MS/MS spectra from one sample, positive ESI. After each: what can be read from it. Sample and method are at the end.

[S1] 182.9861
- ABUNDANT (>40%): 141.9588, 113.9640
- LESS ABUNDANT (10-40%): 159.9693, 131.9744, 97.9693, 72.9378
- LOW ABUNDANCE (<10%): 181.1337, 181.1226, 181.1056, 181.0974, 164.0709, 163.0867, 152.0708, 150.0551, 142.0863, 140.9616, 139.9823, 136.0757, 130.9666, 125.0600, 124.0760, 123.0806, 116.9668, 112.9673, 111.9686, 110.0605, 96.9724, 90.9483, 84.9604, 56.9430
Likely inorganic or metal-containing ion. (p = 0.80). It comes off at 102 s.

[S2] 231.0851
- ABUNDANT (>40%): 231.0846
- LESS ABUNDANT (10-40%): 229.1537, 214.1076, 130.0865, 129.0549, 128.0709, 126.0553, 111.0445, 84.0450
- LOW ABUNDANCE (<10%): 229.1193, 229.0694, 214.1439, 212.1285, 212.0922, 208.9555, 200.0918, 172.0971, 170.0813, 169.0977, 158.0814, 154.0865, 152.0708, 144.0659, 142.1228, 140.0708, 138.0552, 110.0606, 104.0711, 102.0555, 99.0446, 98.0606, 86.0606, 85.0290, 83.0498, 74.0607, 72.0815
Small ions: 111.0445 C6H7O2+, 110.0606 C6H8NO+, 102.0555 C4H8NO2+, 99.0446 C5H7O2+, 98.0606 C5H8NO+, 86.0606 C4H8NO+, 85.0290 C4H5O2+, 84.0450 C4H6NO+, 83.0498 C5H7O+, 74.0607 C3H8NO+, 72.0815 C4H10N+. No formula scored well. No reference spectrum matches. It comes off at 102 s.

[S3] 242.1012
- ABUNDANT (>40%): 242.1003 [C9H17NNaO5+ (precursor)]
- LESS ABUNDANT (10-40%): 240.1596, 70.0658 [C4H8N+]
- LOW ABUNDANCE (<10%): 240.1962, 240.1231, 226.1080, 224.1277, 224.0918, 223.1082, 211.0711, 210.0743 [C8H13NNaO4+ (loss of CH4O)], 201.0737 [C7H14NaO5+ (loss of C2H3N)], 199.9773, 198.1601, 192.0636, 184.0972 [C9H14NO3+ (loss of H3NaO2)], 182.0813 [C9H12NO3+ (loss of H5NaO2)], 181.0975, 181.0480 [C7H10NaO4+ (loss of C2H7NO)], 152.0708 [C8H10NO2+ (loss of CH7NaO3)], 146.0814 [C6H12NO3+ (loss of C3H5NaO2)], 144.9586, 142.0862 [C7H12NO2+], 141.9589, 140.0708 [C7H10NO2+], 136.0758 [C8H10NO+], 130.0865 [C6H12NO2+], 129.1025, 128.0708 [C6H10NO2+], 114.0918 [C6H12NO+], 111.0445 [C6H7O2+], 110.0603 [C6H8NO+], 99.0447 [C5H7O2+], 98.0605 [C5H8NO+], 93.0372, 75.0267
Ion C9H17NNaO5+, likely [M+Na]+ of C9H17NO5; structure open. Likely class: Organooxygen compounds. Another ion of the same compound would help confirm this. (p = 0.93). It comes off at 103 s.

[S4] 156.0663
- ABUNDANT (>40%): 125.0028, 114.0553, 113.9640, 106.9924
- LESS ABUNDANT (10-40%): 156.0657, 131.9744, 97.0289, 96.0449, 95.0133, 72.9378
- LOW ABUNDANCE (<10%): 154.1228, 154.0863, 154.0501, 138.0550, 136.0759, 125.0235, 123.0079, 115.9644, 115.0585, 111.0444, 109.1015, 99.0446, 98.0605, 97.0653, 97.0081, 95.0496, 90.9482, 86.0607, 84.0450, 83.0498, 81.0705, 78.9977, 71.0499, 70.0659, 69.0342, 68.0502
Best ion formula, uncertain: C7H10NO3+. Another ion of the same compound would help confirm this. Some main peaks are unassigned, so the spectrum may be mixed. It comes off at 103 s.

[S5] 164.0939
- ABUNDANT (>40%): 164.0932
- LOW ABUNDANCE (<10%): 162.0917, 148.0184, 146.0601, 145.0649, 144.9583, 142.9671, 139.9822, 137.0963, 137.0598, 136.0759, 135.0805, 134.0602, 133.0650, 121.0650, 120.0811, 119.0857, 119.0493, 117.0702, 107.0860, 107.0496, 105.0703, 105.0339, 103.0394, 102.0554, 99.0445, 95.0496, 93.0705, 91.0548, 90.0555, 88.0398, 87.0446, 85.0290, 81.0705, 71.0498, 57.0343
Small ions: 120.0811 C8H10N+, 119.0857 C9H11+, 117.0702 C9H9+, 107.0860 C8H11+, 107.0496 C7H7O+, 105.0703 C8H9+, 103.0394 C4H7O3+, 102.0554 C4H8NO2+, 95.0496 C6H7O+, 93.0705 C7H9+, 91.0548 C7H7+, 90.0555 C3H8NO2+, 88.0398 C3H6NO2+, 87.0446 C4H7O2+, 71.0498 C4H7O+, 57.0343 C3H5O+. No formula scored well. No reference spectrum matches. It comes off at 103 s.

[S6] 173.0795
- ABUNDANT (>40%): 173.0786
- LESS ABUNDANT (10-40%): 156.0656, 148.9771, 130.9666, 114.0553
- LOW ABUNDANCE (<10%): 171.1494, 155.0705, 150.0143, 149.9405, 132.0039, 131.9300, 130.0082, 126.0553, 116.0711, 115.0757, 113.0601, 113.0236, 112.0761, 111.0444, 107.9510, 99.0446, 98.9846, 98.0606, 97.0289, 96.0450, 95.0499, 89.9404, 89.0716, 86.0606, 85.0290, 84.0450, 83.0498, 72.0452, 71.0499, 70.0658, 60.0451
Small ions: 116.0711 C5H10NO2+, 114.0553 C5H8NO2+, 113.0601 C6H9O2+, 113.0236 C5H5O3+, 112.0761 C6H10NO+, 111.0444 C6H7O2+, 99.0446 C5H7O2+, 98.0606 C5H8NO+, 97.0289 C5H5O2+, 96.0450 C5H6NO+, 85.0290 C4H5O2+, 83.0498 C5H7O+, 70.0658 C4H8N+. No formula scored well. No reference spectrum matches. It comes off at 103 s.

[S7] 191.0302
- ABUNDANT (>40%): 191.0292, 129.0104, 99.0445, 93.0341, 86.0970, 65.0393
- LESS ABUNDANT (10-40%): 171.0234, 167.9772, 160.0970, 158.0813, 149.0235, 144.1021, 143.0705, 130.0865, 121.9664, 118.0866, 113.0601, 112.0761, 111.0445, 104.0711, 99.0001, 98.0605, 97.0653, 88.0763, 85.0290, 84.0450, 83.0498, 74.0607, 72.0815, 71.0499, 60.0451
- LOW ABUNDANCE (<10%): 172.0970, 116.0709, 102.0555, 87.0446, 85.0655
Mass differences fit HF to 171.0234. Small ions: 111.0445 C6H7O2+, 99.0445 C5H7O2+, 93.0341 C6H5O+, 87.0446 C4H7O2+, 85.0290 C4H5O2+, 83.0498 C5H7O+, 60.0451 C2H6NO+. No formula scored well. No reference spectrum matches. It comes off at 104 s.

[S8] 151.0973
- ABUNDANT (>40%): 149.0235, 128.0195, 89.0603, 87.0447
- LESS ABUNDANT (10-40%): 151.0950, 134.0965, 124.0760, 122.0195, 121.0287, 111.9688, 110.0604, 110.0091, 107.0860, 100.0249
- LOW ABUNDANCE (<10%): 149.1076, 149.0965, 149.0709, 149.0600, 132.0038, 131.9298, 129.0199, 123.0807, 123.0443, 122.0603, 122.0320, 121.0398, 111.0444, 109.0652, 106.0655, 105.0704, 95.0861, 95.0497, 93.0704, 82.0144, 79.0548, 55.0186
Best ion formula, uncertain: C6H15O4+. It comes off at 104 s.

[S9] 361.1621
- ABUNDANT (>40%): 361.1620 [C15H25N2O8+ (precursor)]
- LESS ABUNDANT (10-40%): 269.1133 [C12H17N2O5+ (loss of C3H8O3)]
- LOW ABUNDANCE (<10%): 359.2395, 359.1808, 346.1367 [C14H22N2O8+•], 344.1826, 344.1245, 331.1500 [C14H23N2O7+ (loss of CH2O)], 331.0997, 329.1311, 328.1268 [C14H20N2O7+•], 316.1272, 315.1173, 313.1398 [C14H21N2O6+ (loss of CH4O2)], 303.1339, 297.1069, 296.1005 [C13H16N2O6+•], 293.1135 [C14H17N2O5+ (loss of CH8O3)], 287.1231 [C12H19N2O6+ (loss of C3H6O2)], 270.1171, 268.1055 [C12H16N2O5+•], 244.1056 [C10H16N2O5+•], 213.0872 [C9H13N2O4+], 194.0816 [C10H12NO3+], 184.0848 [C8H12N2O3+•], 168.0654 [C8H10NO3+], 161.1286 [C7H17N2O2+], 152.0706 [C8H10NO2+], 149.0238 [C8H5O3+], 138.0551 [C7H8NO2+], 134.0603 [C8H8NO+], 126.0553 [C6H8NO2+], 111.0443 [C6H7O2+], 102.0554 [C4H8NO2+], 86.0606 [C4H8NO+], 70.0658 [C4H8N+]
Ion C15H25N2O8+, likely [M+H]+ of C15H24N2O8; structure open. (p = 0.82). It comes off at 105 s.

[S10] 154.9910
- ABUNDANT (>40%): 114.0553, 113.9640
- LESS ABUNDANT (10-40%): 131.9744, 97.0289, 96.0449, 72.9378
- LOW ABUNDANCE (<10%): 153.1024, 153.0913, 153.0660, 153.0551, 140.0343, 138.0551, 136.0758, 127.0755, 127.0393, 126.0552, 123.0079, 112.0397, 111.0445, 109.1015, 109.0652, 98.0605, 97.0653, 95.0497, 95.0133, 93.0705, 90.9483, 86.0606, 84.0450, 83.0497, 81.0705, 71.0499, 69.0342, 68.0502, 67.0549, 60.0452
Likely iron adduct ion: FeC4H7N2O+. (p = 0.88). It comes off at 105 s.

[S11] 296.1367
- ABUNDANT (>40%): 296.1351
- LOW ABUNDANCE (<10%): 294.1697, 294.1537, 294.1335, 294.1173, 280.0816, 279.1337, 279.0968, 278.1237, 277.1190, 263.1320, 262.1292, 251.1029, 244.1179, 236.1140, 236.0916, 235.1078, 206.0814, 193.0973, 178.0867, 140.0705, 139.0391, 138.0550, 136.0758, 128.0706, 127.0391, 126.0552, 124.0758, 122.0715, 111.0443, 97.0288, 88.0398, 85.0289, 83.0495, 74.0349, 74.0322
Best ion formula, uncertain: C11H22NO8+. Another ion of the same compound would help confirm this. It comes off at 105 s.

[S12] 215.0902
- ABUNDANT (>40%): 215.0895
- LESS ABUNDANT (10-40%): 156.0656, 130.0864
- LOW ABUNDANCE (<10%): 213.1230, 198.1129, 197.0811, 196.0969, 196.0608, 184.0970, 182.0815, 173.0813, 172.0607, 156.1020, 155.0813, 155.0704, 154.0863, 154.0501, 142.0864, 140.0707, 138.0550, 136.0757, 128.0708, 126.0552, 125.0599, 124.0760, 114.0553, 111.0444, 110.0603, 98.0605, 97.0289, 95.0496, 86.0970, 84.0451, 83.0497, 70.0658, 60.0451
Small ions: 98.0605 C5H8NO+, 97.0289 C5H5O2+, 95.0496 C6H7O+, 84.0451 C4H6NO+, 83.0497 C5H7O+, 70.0658 C4H8N+, 60.0451 C2H6NO+. No formula scored well. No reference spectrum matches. It comes off at 106 s.

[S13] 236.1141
- ABUNDANT (>40%): 159.0653 [C7H11O4+ (loss of C2H7NO2)]
- LESS ABUNDANT (10-40%): 234.1487, 234.1127, 213.9230, 204.0868 [C8H14NO5+ (loss of CH4O)], 201.0759 [C9H13O5+ (loss of H2O + NH3)], 113.9639
- LOW ABUNDANCE (<10%): 234.1701, 234.1338, 220.0968, 219.1127, 219.0762, 218.1178, 218.0812, 193.0973, 192.1017, 186.0764 [C8H12NO4+ (loss of CH6O2)], 183.9121, 179.1067, 168.0656 [C8H10NO3+ (loss of CH8O3)], 167.1181, 162.0914, 160.0685, 144.0658 [C6H10NO3+ (loss of C3H8O3)], 138.0550 [C7H8NO2+ (loss of C2H10O4)], 135.0111, 129.0549 [C6H9O3+], 128.0708 [C6H10NO2+], 127.0391 [C6H7O3+], 126.0552 [C6H8NO2+], 111.0445 [C6H7O2+], 99.0444 [C5H7O2+], 95.0496 [C6H7O+], 87.0445 [C4H7O2+], 83.0498 [C5H7O+], 57.0342 [C3H5O+]
The ion is C9H18NO6+. A better scan would help confirm this. (p = 0.97). It comes off at 106 s.
Ranked candidates for C9H14O6 [M+NH4]+: triacetin, CC(=O)OCC(COC(C)=O)OC(C)=O 0.29; other 0.71

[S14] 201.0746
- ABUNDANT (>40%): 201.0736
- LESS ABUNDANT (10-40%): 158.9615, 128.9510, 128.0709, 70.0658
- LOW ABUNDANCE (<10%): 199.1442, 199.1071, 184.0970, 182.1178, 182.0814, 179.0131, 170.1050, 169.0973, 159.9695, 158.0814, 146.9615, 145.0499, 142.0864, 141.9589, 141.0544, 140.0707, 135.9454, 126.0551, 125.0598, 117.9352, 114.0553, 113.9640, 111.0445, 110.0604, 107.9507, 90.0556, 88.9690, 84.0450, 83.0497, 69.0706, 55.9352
Small ions: 111.0445 C6H7O2+, 90.0556 C3H8NO2+, 84.0450 C4H6NO+, 83.0497 C5H7O+, 70.0658 C4H8N+, 69.0706 C5H9+. No formula scored well. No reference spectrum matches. It comes off at 106 s.

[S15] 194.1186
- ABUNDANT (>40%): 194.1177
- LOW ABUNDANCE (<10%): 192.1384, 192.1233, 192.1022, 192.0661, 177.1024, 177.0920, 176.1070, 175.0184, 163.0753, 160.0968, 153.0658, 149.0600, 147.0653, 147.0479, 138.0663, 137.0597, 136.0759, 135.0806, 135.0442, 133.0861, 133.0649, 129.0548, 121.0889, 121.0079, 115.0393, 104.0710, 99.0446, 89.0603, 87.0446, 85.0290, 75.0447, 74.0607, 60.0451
Ion C11H16NO2+, likely [M+H]+ of C11H15NO2; structure open. It comes off at 106 s.

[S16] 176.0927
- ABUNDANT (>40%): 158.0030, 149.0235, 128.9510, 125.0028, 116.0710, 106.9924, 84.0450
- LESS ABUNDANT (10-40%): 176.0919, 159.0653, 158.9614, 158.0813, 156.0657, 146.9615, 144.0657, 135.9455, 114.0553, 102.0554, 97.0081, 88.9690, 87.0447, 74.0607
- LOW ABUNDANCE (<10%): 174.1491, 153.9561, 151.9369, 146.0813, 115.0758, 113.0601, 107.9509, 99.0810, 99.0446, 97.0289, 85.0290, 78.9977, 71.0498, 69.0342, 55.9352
Ion C7H14NO4+, likely [M+H]+ of C7H13NO4; structure open. Some main peaks are unassigned, so the spectrum may be mixed. It comes off at 107 s.

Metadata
Listed for the study as a whole: Synechococcus, environmental samples
MS platform: Q Exactive HF-X
Study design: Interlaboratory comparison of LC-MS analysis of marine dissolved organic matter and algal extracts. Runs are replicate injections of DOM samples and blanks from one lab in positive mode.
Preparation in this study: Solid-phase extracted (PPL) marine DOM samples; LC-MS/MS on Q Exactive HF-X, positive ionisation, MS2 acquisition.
Method: positive mode, MS2, Q Exactive HF-X
Project: DOM Interlab-LCMS 2021 - lab 18
